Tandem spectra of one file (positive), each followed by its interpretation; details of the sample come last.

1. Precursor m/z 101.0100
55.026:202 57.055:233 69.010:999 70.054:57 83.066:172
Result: Likely inorganic or metal-containing ion. This scan alone may not settle the call. Estimated probability 0.78. RT 97 s.

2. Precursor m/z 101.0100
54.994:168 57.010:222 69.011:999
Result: Likely inorganic or metal-containing ion. This scan alone may not settle the call. Estimated probability 0.78. RT 93 s.

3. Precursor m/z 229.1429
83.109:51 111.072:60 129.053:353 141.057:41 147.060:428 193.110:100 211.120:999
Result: The ion is C12H21O4+. This scan alone may not settle the call. Much of the strong signal is not assigned to this ion. RT 84 s.

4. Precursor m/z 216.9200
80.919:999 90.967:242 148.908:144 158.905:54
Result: Likely inorganic or metal-containing ion. This scan alone may not settle the call. Estimated probability 0.78. RT 107 s.

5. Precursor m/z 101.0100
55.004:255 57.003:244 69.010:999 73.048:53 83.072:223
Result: Likely inorganic or metal-containing ion. This scan alone may not settle the call. Estimated probability 0.78. RT 89 s.

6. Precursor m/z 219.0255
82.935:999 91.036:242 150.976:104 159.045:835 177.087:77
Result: Likely inorganic or metal-containing ion. This scan alone may not settle the call. Estimated probability 0.78. RT 109 s.

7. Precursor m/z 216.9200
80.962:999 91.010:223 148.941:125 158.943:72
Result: Likely inorganic or metal-containing ion. Estimated probability 0.80. RT 106 s.

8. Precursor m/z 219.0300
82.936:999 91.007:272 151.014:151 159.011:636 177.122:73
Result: Likely inorganic or metal-containing ion. This scan alone may not settle the call. Estimated probability 0.78. RT 106 s.

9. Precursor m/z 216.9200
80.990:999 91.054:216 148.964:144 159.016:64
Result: Likely inorganic or metal-containing ion. This scan alone may not settle the call. Estimated probability 0.78. RT 105 s.

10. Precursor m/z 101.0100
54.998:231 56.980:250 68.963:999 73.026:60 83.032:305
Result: Likely inorganic or metal-containing ion. This scan alone may not settle the call. Estimated probability 0.78. RT 88 s.

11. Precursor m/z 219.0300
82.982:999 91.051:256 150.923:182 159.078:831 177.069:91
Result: Likely inorganic or metal-containing ion. This scan alone may not settle the call. Estimated probability 0.78. RT 108 s.

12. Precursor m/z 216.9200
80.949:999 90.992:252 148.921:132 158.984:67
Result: Likely inorganic or metal-containing ion. This scan alone may not settle the call. Estimated probability 0.78. RT 103 s.

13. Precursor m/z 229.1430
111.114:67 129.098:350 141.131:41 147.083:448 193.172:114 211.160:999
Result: Ion formula probably C12H21O4+. This scan alone may not settle the call. Much of the strong signal is not assigned to this ion. RT 82 s.

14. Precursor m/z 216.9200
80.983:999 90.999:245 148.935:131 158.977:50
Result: Likely inorganic or metal-containing ion. This scan alone may not settle the call. Estimated probability 0.78. RT 108 s.

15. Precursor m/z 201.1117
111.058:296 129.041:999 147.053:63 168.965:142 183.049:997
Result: Ion formula probably C10H17O4+. This scan alone may not settle the call. Much of the strong signal is not assigned to this ion. RT 82 s.

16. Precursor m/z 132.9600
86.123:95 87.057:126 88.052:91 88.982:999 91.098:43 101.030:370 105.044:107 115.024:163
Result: Likely inorganic or metal-containing ion. This scan alone may not settle the call. Estimated probability 0.78. RT 85 s.

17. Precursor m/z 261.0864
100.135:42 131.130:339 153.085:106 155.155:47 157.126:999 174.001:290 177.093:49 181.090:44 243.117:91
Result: The ion is C8H18N2NaO4S+. This scan alone may not settle the call. Much of the strong signal is not assigned to this ion. RT 108 s.

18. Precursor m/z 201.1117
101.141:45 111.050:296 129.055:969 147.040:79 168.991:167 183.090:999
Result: Ion formula probably C10H17O4+. This scan alone may not settle the call. Much of the strong signal is not assigned to this ion. RT 81 s.

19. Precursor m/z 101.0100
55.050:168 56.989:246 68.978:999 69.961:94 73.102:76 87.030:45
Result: Likely inorganic or metal-containing ion. This scan alone may not settle the call. Estimated probability 0.78. RT 98 s.

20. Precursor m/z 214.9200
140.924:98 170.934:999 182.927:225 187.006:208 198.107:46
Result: Likely inorganic or metal-containing ion. This scan alone may not settle the call. Estimated probability 0.78. RT 96 s.

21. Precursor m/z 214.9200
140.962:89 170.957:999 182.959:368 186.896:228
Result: Likely inorganic or metal-containing ion. This scan alone may not settle the call. Estimated probability 0.78. RT 93 s.

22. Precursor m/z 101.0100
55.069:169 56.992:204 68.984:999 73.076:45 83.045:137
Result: Likely inorganic or metal-containing ion. Estimated probability 0.80. RT 92 s.

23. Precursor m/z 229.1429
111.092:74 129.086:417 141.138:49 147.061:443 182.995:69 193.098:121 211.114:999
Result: Ion formula probably C12H21O4+. This scan alone may not settle the call. Much of the strong signal is not assigned to this ion. RT 85 s.

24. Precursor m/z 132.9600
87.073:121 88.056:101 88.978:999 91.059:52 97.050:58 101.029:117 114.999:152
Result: Likely inorganic or metal-containing ion. This scan alone may not settle the call. Estimated probability 0.78. RT 84 s.

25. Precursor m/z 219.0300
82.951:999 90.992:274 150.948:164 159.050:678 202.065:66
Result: Likely inorganic or metal-containing ion. This scan alone may not settle the call. Estimated probability 0.78. RT 107 s.

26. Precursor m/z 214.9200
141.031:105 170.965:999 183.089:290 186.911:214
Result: Likely inorganic or metal-containing ion. This scan alone may not settle the call. Estimated probability 0.78. RT 94 s.

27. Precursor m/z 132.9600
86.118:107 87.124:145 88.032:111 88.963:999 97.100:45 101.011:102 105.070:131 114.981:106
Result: Likely inorganic or metal-containing ion. This scan alone may not settle the call. Estimated probability 0.78. RT 82 s.

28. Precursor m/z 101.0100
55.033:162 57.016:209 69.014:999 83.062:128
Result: Likely inorganic or metal-containing ion. This scan alone may not settle the call. Estimated probability 0.78. RT 91 s.

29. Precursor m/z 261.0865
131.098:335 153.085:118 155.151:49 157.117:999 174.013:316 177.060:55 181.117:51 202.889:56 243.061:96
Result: The ion is C8H18N2NaO4S+. This scan alone may not settle the call. RT 107 s.

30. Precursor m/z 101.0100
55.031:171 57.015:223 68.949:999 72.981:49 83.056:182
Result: Likely inorganic or metal-containing ion. This scan alone may not settle the call. Estimated probability 0.78. RT 90 s.

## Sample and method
Source: Homo sapiens
Acquired on: LTQ Orbitrap Velos (Thermo Scientific)
Preparation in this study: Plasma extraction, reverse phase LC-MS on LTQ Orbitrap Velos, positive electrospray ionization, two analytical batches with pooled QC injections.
Sample metadata: material: maternal plasma
Study: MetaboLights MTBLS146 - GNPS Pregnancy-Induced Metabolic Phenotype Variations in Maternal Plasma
